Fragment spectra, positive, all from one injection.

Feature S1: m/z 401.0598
Top (> 50 %): m/z 155.010 [C3H8O5P+]
High (15–50 %): m/z 98.984 [H4O4P+]
Mid (4–15 %): m/z 114.091, 173.021 [C3H10O6P+], 211.037 [C6H12O6P+ (loss of C3H11O7P)], 234.977 [C3H9O8P2+ (loss of C6H14O5)]
Low (≤ 4 %): m/z 148.821, 156.014, 197.965, 229.047, 291.001
Assignment: [M+H]+ of C9H22O13P2; best candidate, uncertain: bis(glycerophospho)glycerol, O=P(O)(OCC(O)CO)OCC(O)COP(=O)(O)OCC(O)CO. Likely class: Organic phosphoric acids and derivatives. Confidence 0.60. RT = 263 s.
Candidates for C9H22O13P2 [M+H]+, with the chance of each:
- bis(glycerophospho)glycerol, O=P(O)(OCC(O)CO)OCC(O)COP(=O)(O)OCC(O)CO, p=0.60
- O=P(O)(OCC(O)CO)OP(=O)(OCC(O)CO)OCC(O)CO, p=0.08
- none of these, p=0.32

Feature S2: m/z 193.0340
Top (> 50 %): m/z 129.018 [C5H5O4+ (loss of CH2O2 + H2O)], 139.002, 164.984
High (15–50 %): m/z 59.050 [C3H7O+ (loss of C3H2O6)], 111.008 [C5H3O3+ (loss of CH6O4)], 119.049, 133.065, 157.013 [C6H5O5+ (loss of 2 H2O)]
Mid (4–15 %): m/z 68.998 [C3HO2+ (loss of C3H8O5)], 87.045 [C4H7O2+ (loss of C2H2O5)], 116.963, 135.117, 146.974, 147.023, 148.990, 161.059, 165.034, 175.148
Assignment: Likely Citric acid, O=C(O)CC(O)(CC(=O)O)C(=O)O (C6H8O7, [M+H]+). Likely class: Carboxylic acids and derivatives. Confidence 0.71. RT = 230 s.
Candidates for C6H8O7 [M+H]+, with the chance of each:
- Citric acid, O=C(O)CC(O)(CC(=O)O)C(=O)O, p=0.71
- 2-(dioxiran-3-ylmethyl)-2-hydroxybutanedioic acid, O=C(O)CC(O)(CC1OO1)C(=O)O, p=0.08
- 2-[(3R)-3,5,5-trihydroxy-2-oxooxolan-3-yl]acetic acid, O=C(O)CC1(O)CC(O)(O)OC1=O, p=0.07
- 2-(1-hydroperoxyethenyl)-2-hydroxybutanedioic acid, C=C(OO)C(O)(CC(=O)O)C(=O)O, p=0.04
- none of these, p=0.10

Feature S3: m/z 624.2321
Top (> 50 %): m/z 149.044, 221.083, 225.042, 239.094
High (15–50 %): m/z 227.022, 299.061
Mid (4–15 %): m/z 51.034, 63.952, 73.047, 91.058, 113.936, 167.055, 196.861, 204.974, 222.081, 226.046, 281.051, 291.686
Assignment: Reads as siloxane background ion. Confidence 0.95. RT = 214 s

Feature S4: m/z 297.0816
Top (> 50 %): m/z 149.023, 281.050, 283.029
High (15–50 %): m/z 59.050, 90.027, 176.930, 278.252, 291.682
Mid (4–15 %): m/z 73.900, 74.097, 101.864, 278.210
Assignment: Reads as siloxane background ion. Confidence 0.95. RT = 236 s

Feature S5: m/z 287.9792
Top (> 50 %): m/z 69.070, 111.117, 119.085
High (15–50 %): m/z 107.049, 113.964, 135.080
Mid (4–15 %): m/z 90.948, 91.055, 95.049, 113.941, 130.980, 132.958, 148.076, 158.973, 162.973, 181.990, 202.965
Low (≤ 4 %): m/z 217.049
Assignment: By mass alone: 69.070 C5H9+. RT = 270 s

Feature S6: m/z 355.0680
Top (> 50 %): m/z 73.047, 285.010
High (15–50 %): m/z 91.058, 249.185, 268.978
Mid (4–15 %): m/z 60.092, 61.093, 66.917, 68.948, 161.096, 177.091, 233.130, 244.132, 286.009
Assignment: Reads as siloxane background ion. Confidence 0.95. RT = 256 s

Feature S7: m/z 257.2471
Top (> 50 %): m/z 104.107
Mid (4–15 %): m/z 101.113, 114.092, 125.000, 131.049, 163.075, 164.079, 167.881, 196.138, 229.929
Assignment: Tentative composition C16H33O2+. Much of the strong signal is not assigned to this ion. RT = 230 s

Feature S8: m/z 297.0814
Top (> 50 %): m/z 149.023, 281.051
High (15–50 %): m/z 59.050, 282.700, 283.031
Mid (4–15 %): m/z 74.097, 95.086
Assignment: Reads as siloxane background ion. Confidence 0.95. RT = 266 s

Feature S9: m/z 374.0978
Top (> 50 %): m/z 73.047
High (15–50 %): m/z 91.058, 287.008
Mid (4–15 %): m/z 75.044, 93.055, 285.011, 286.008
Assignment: Reads as metal adduct ion. Confidence 0.53. RT = 247 s

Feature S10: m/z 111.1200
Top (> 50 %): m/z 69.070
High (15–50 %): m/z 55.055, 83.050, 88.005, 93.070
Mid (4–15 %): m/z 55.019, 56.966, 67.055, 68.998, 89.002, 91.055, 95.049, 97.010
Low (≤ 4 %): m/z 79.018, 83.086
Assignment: No annotation. RT = 234 s

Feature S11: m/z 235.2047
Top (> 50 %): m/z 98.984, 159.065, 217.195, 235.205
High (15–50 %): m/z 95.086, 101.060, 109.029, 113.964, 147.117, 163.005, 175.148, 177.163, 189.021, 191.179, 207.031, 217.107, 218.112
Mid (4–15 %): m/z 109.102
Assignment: Tentative composition C16H27O+. RT = 251 s

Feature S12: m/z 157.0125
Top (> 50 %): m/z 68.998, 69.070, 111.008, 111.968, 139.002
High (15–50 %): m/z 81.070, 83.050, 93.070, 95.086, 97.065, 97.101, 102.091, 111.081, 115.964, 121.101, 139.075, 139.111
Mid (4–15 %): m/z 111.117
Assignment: Composition C6H5O5+; not identified further. May be an in-source fragment. Much of the strong signal is not assigned to this ion. RT = 222 s

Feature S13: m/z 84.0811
Top (> 50 %): m/z 84.081 [precursor]
High (15–50 %): m/z 56.050 [C3H6N+ (loss of C2H4)], 67.017
Mid (4–15 %): m/z 57.034, 67.055 [C5H7+ (loss of NH3)]
Assignment: C5H10N+; most likely C5H9N as [M+H]+. No structure assigned. Confidence 0.84. RT = 234 s.
Candidates, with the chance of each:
- Pentanenitrile, CCCCC#N as [M+H]+, p=0.08
- Prolinol, OCC1CCCN1 as [M+H-H2O]+, p=0.03
- none of these, p=0.89

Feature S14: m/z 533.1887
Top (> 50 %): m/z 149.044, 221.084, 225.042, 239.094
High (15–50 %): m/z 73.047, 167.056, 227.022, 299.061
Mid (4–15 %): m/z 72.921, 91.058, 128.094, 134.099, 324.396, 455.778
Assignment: Reads as siloxane background ion. Confidence 0.95. RT = 229 s

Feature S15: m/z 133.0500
Top (> 50 %): m/z 87.008 [C3H3O3+ (loss of C2H6O)], 133.049 [precursor]
High (15–50 %): m/z 73.065, 105.018 [C3H5O4+ (loss of C2H4)], 105.070, 115.039 [C5H7O3+ (loss of H2O)]
Mid (4–15 %): m/z 87.045 [C4H7O2+ (loss of CH2O2)], 91.055
Low (≤ 4 %): m/z 68.998, 69.034, 71.050, 72.938, 74.938, 90.025, 92.949, 115.964, 116.071
Assignment: C5H9O4+; most likely C5H8O4 as [M+H]+. No structure assigned. Confidence 0.88. RT = 235 s

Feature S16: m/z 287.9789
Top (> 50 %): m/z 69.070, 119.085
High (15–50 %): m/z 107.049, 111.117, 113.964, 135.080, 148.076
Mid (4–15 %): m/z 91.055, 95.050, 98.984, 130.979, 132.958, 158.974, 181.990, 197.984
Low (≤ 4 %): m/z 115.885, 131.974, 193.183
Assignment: By mass alone: 69.070 C5H9+. RT = 241 s

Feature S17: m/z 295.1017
Top (> 50 %): m/z 157.049 [C7H9O4+ (loss of C4H10O5)]
High (15–50 %): m/z 115.039 [C5H7O3+ (loss of C6H12O6)], 129.018 [C5H5O4+ (loss of C6H14O5)]
Mid (4–15 %): m/z 133.050 [C5H9O4+ (loss of C6H10O5)], 149.023 [C8H5O3+ (loss of C3H14O6)], 158.052
Low (≤ 4 %): m/z 105.019, 171.138, 225.041, 239.066
Assignment: Tentative composition C11H19O9+. Confidence 0.57. RT = 241 s

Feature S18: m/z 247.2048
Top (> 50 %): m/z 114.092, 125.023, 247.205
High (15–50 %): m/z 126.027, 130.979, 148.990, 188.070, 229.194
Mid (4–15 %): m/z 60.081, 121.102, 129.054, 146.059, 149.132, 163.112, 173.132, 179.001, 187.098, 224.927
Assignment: Precursor loses H2O to 229.194. By mass alone: 173.132 C13H17+, 149.132 C11H17+, 121.102 C9H13+. RT = 251 s

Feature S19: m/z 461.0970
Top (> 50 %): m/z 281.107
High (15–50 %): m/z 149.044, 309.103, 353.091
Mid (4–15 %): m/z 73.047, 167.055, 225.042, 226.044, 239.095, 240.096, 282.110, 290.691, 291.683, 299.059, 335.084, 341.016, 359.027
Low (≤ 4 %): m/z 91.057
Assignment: Ranked ion formulas (unconfirmed): C14H26N2O11PS+ (score 0.11, explains 82%). RT = 227 s

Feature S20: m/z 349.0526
Top (> 50 %): m/z 137.045
High (15–50 %): m/z 136.062
Mid (4–15 %): m/z 97.029 [C5H5O2+], 113.939, 148.818, 226.910
Assignment: Tentatively Inosine-5'-monophosphate, O=c1nc[nH]c2c1ncn2C1OC(COP(=O)(O)O)C(O)C1O or a related isomer (C10H13N4O8P, [M+H]+). Likely class: Purine nucleotides. Confidence 0.57. RT = 267 s.
Candidates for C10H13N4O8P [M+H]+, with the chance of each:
- Inosine-5'-monophosphate, O=c1nc[nH]c2c1ncn2C1OC(COP(=O)(O)O)C(O)C1O, p=0.34
- none of these, p=0.66

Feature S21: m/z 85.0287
Top (> 50 %): m/z 85.029 [precursor]
High (15–50 %): m/z 67.017 [C4H3O+ (loss of H2O)]
Mid (4–15 %): m/z 57.034 [C3H5O+ (loss of CO)], 67.055
Low (≤ 4 %): m/z 56.965, 57.071, 79.883
Assignment: C4H5O2+; most likely C4H4O2 as [M+H]+. No structure assigned. Confidence 0.89. RT = 227 s

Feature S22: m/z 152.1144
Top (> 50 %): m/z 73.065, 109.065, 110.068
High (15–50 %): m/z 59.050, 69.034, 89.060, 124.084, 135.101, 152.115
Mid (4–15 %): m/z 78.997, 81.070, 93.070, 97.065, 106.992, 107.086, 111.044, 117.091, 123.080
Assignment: Tentative composition C10H15O+. What was isolated is the M+1 isotope of that ion. RT = 234 s

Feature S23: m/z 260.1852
Top (> 50 %): m/z 85.029 [C4H5O2+ (loss of C9H21NO2)]
High (15–50 %): m/z 113.060 [C6H9O2+ (loss of C7H17NO2)], 175.111 [C12H15O+ (loss of CH11NO3)], 189.127 [C13H17O+ (loss of H9NO3)], 201.113 [C10H17O4+ (loss of C3H9N)], 260.186 [precursor]
Mid (4–15 %): m/z 56.084, 79.939, 90.018 [C2H4NO3+ (loss of C11H22O)], 116.964, 118.979, 123.080 [C8H11O+ (loss of C5H15NO3)], 130.979, 134.975, 162.969, 183.186, 215.857, 219.032
Assignment: Tentative composition C13H26NO4+. Confidence 0.74. RT = 258 s

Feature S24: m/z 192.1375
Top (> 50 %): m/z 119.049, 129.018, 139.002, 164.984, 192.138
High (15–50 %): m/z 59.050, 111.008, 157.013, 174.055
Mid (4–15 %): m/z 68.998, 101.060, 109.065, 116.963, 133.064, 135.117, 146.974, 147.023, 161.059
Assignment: Tentative composition C12H18NO+. Much of the strong signal is not assigned to this ion. RT = 239 s

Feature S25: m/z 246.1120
Top (> 50 %): m/z 125.023 [C6H5O3+ (loss of C8H11N)]
Mid (4–15 %): m/z 90.948, 113.964, 141.995, 148.990, 155.057, 160.005, 188.070, 204.979, 229.086 [C14H13O3+ (loss of NH3)], 229.194
Low (≤ 4 %): m/z 69.034, 76.928, 79.049, 159.946, 167.069, 182.118, 185.096
Assignment: Composition C14H16NO3+; not identified further. Likely class: Kavalactones. This scan alone may not settle the call. Confidence 0.97. RT = 238 s

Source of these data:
Organisms in the study include: Bacteria, Fungi
Instrument: Q Exactive Plus
Preparation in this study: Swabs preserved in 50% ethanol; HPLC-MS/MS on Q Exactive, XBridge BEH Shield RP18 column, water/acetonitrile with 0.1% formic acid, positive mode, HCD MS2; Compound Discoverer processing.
Material: building material coupon swab
Setting: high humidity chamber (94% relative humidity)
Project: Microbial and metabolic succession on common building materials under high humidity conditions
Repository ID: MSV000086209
